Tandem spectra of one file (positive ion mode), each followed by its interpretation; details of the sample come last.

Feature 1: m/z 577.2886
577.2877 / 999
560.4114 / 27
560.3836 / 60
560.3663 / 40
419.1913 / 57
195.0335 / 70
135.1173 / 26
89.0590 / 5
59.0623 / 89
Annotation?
Fragments with one fitting formula: 135.1173 C10H15+, 89.0590 C4H9O2+. tR 1.2 min.

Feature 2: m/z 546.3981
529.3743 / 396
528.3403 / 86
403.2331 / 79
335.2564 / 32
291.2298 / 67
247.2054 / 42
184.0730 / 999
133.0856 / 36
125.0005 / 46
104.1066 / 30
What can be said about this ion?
Precursor loses NH3 to 529.3743. tR 1.5 min.

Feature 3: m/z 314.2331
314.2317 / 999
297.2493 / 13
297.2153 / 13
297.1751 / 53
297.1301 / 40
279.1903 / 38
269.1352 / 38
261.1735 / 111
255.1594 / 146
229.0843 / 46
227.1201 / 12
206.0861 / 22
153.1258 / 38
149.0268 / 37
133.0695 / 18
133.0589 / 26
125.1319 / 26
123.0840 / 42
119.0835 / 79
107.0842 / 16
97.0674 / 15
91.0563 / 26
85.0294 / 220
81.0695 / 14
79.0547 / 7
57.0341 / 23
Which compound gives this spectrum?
Tentative composition C17H32NO4+. tR 0.5 min.

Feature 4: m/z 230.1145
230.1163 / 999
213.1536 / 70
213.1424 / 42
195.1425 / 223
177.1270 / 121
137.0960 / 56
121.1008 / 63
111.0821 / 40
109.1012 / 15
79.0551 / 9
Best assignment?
Fragments with one fitting formula: 121.1008 C9H13+, 109.1012 C8H13+. tR 0.5 min.

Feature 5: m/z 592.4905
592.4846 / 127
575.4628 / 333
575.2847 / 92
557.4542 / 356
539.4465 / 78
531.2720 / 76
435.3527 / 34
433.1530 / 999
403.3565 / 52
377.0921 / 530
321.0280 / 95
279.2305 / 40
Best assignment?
Precursor loses NH3 to 575.4628, H2O + NH3 to 557.4542. tR 2.9 min.

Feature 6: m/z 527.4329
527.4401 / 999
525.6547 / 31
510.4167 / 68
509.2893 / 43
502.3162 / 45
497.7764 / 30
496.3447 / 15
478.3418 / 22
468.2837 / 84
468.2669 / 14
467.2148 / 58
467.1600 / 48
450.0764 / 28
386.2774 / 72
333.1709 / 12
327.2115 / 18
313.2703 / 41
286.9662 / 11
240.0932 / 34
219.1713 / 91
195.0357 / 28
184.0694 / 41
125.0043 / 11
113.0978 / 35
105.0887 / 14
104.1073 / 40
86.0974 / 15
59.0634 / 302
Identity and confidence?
Fragments with one fitting formula: 104.1073 C5H14NO+, 86.0974 C5H12N+. tR 1.5 min.

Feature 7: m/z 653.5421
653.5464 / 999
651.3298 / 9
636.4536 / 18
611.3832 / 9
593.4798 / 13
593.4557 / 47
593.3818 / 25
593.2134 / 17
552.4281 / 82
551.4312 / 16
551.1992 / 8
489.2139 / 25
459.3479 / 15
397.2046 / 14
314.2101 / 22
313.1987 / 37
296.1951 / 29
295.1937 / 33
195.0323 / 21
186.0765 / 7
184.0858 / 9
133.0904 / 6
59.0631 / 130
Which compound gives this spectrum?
Tentative composition C38H73N2O6+. Another ion of the same compound would help confirm this. tR 2.4 min.

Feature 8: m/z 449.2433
449.2408 / 687 (C27H33N2O4+ precursor)
432.3102 / 173
432.2154 / 177 (C27H30NO4+ (NH3 lost))
432.1827 / 136
396.3053 / 52
393.0876 / 52
389.2232 / 60 (C25H29N2O2+ (C2H4O2 lost))
337.0262 / 48
298.1347 / 102
297.1392 / 71
279.1208 / 44
256.1331 / 225 (C16H18NO2+)
228.1388 / 281 (C15H18NO+)
194.1165 / 999 (C11H16NO2+)
177.0900 / 75 (C11H13O2+)
134.0968 / 150 (C9H12N+)
134.0680 / 98
133.0650 / 154 (C9H9O+)
120.0805 / 510 (C8H10N+)
119.0854 / 35
117.0724 / 122
91.0551 / 42 (C7H7+)
81.0716 / 41
What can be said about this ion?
Tentative composition C27H33N2O4+. (p = 0.89). tR 0.8 min.

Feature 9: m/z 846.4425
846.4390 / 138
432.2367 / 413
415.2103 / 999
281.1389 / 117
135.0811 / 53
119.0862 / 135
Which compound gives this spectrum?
Fragments with one fitting formula: 135.0811 C9H11O+, 119.0862 C9H11+. tR 0.6 min.

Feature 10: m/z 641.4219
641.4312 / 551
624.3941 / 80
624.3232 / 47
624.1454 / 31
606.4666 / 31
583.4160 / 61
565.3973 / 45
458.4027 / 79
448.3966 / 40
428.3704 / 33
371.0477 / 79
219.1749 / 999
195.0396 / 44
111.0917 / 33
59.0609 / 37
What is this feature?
Ranked ion formulas (unconfirmed): C30H61N2O12+ (61% of fragment height). tR 3.6 min.

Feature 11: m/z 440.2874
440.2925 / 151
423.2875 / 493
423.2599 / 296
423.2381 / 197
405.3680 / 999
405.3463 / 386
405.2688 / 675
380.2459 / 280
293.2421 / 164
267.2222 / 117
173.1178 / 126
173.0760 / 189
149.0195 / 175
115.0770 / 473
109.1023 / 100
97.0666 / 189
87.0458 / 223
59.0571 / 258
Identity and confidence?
Precursor loses NH3 to 423.2599. Fragments with one fitting formula: 109.1023 C8H13+. tR 3.0 min.

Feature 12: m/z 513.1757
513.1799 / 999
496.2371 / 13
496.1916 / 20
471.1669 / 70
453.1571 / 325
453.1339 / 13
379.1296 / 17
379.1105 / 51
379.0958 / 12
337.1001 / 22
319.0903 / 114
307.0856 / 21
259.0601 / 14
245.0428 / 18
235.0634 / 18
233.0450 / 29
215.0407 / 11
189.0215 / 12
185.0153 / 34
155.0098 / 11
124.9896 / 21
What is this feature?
Precursor loses C2H2O to 471.1669, C2H4O2 to 453.1571. tR 0.8 min.

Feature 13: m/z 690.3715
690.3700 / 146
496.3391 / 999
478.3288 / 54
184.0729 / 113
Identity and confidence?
Ranked ion formulas (unconfirmed): C30H62NO12P2+ (100% of fragment height). tR 1.6 min.

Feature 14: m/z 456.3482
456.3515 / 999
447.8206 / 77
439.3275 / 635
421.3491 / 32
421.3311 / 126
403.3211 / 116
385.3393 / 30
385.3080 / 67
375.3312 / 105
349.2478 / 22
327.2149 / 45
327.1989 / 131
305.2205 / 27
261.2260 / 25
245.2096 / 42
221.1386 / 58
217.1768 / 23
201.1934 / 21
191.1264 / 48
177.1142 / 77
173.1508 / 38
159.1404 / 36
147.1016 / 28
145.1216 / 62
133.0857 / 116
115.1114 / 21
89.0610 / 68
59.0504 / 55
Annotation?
Fragments with one fitting formula: 89.0610 C4H9O2+, 59.0504 C3H7O+. tR 0.8 min.

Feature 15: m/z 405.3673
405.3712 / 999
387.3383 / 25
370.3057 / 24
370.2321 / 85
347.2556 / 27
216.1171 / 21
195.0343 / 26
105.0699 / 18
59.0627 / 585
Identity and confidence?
Composition C22H49N2O4+; not identified further. Another ion of the same compound would help confirm this. tR 2.8 min.

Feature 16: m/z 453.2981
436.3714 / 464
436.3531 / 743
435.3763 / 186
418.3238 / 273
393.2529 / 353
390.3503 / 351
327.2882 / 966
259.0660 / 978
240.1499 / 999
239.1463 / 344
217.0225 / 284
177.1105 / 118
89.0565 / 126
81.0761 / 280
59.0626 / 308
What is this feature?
Tentative composition C22H46O7P+. A better scan would help confirm this. tR 3.4 min.

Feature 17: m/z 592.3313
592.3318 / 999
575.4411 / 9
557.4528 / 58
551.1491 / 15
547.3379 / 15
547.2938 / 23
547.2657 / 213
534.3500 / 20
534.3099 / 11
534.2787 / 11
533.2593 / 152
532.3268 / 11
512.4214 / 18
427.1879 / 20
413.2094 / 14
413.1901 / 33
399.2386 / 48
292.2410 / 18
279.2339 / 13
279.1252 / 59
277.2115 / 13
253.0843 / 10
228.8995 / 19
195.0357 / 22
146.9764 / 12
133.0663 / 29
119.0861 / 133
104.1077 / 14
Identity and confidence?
Precursor loses C3H9N to 533.2593. Fragments with one fitting formula: 119.0861 C9H11+, 104.1077 C5H14NO+. tR 1.6 min.

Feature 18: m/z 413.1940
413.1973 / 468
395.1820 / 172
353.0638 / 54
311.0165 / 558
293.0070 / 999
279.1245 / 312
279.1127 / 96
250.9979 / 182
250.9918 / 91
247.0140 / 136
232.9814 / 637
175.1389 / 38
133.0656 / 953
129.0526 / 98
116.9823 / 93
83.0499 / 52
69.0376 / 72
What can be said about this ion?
Precursor loses H2O to 395.1820. Fragments with one fitting formula: 83.0499 C5H7O+. tR 1.0 min.

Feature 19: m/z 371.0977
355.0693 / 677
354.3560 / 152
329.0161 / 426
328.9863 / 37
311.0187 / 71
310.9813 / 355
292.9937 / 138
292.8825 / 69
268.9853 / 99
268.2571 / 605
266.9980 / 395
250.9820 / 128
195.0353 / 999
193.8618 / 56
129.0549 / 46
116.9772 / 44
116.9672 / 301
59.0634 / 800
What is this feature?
Reads as siloxane background ion. (p = 0.95). tR 3.1 min.

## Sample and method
Run details: method: positive mode; run type: pooled QC
Dataset: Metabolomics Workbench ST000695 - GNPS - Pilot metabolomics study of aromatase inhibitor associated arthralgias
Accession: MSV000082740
